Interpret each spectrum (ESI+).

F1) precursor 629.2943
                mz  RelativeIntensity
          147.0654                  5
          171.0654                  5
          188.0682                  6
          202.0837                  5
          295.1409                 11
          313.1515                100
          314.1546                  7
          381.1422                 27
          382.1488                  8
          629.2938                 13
Likely formula C33H42N4O7 ([M+Na]+, ion C33H42N4NaO7+). Class: Tetrapyrroles and derivatives. Confidence 0.83. Retention time: 4.5 min.
Fragment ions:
  147.0654: C6H11O4+
  171.0654: C8H11O4+
  188.0682: C9H11NNaO2+
  202.0837: C10H13NNaO2+
  629.2938: C33H42N4NaO7+ precursor

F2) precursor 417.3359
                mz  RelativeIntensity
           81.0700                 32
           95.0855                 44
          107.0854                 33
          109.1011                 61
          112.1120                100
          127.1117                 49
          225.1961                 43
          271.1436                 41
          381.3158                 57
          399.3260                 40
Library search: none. No formula scored well. Neutral losses: H2O to 399.3260, 2 H2O to 381.3158. Small ions: 127.1117 C8H15O+, 112.1120 C7H14N+, 109.1011 C8H13+, 107.0854 C8H11+, 95.0855 C7H11+, 81.0700 C6H9+. Retention time: 4.5 min.

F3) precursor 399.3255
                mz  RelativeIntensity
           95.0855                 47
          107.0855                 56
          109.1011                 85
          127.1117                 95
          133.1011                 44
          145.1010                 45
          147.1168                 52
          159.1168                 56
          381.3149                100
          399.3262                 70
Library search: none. No formula scored well. Neutral losses: H2O to 381.3149. Small ions: 159.1168 C12H15+, 147.1168 C11H15+, 145.1010 C11H13+, 133.1011 C10H13+, 109.1011 C8H13+, 107.0855 C8H11+, 95.0855 C7H11+. Retention time: 4.4 min.

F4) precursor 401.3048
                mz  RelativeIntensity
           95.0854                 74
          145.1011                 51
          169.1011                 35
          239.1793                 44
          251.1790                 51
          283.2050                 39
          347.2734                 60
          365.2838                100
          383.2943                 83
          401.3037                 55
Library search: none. No formula scored well. Neutral losses: H2O to 383.2943, 2 H2O to 365.2838, 3 H2O to 347.2734. Small ions: 169.1011 C13H13+, 145.1011 C11H13+, 95.0854 C7H11+. Retention time: 4.5 min.

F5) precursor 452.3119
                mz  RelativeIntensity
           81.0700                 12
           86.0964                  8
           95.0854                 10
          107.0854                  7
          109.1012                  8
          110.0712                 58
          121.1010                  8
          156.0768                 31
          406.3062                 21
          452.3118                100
Likely formula C24H41N3O5 ([M+H]+, ion C24H42N3O5+). A better scan would help confirm this. Confidence 0.76. Retention time: 4.5 min.
Fragment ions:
  81.0700: C6H9+
  86.0964: C5H12N+
  95.0854: C7H11+
  107.0854: C8H11+
  109.1012: C8H13+
  110.0712: C5H8N3+
  121.1010: C9H13+
  156.0768: C6H10N3O2+
  406.3062: C23H40N3O3+ (loss of CH2O2)
  452.3118: C24H42N3O5+ precursor

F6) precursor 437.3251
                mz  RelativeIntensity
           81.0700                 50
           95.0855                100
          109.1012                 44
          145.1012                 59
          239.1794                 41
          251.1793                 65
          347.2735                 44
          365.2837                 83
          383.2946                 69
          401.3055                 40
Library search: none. No formula scored well. Neutral losses: 2 H2O to 401.3055, 3 H2O to 383.2946. Small ions: 145.1012 C11H13+, 109.1012 C8H13+, 95.0855 C7H11+, 81.0700 C6H9+. Retention time: 4.5 min.

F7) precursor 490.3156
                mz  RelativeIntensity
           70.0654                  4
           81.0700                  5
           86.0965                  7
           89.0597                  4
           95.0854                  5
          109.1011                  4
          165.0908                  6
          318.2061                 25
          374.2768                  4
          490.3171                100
[M+H]+ of C28H43NO6; best candidate, uncertain: Borrelidin, CC1CC(C)CC(C)C(O)C(C#N)=CC=CCC(C2CCCC2C(=O)O)OC(=O)CC(O)C(C)C1. Confidence 0.51. Retention time: 4.4 min.
Structure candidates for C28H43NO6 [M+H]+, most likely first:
  0.51 Borrelidin, CC1CC(C)CC(C)C(O)C(C#N)=CC=CCC(C2CCCC2C(=O)O)OC(=O)CC(O)C(C)C1
  0.04 CC1=CCC(C(C)=Cc2coc(C)n2)OC(=O)CC(O)C(C)(C)C(=O)C(C)C(O)C(C)CC(C)C1
  0.03 CCC1C(=O)C(C)(C)C(O)CC(=O)OC(C(C)=Cc2coc(C)n2)CC=C(C)CCCC(C)C1O
  0.42 not listed
Fragment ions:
  70.0654: C4H8N+
  81.0700: C6H9+
  86.0965: C5H12N+
  95.0854: C7H11+
  109.1011: C8H13+
  165.0908: C10H13O2+
  318.2061: C19H28NO3+
  490.3171: C28H44NO6+ precursor

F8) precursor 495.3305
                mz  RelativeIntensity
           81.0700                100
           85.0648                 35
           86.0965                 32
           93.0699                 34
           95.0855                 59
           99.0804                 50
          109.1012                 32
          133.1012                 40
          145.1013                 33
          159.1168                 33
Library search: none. No formula scored well. Small ions: 159.1168 C12H15+, 145.1013 C11H13+, 133.1012 C10H13+, 109.1012 C8H13+, 99.0804 C6H11O+, 95.0855 C7H11+, 93.0699 C7H9+, 86.0965 C5H12N+, 85.0648 C5H9O+, 81.0700 C6H9+. Retention time: 4.5 min.

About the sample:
Organism or sample type: Homo sapiens
Instrument: Q Exactive
Study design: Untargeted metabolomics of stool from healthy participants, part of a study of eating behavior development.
Method: C18 RP-UHPLC, Q Exactive, positive mode
Clinical group: healthy
Extract: ethanol-water (9:1)
Material: stool
Study: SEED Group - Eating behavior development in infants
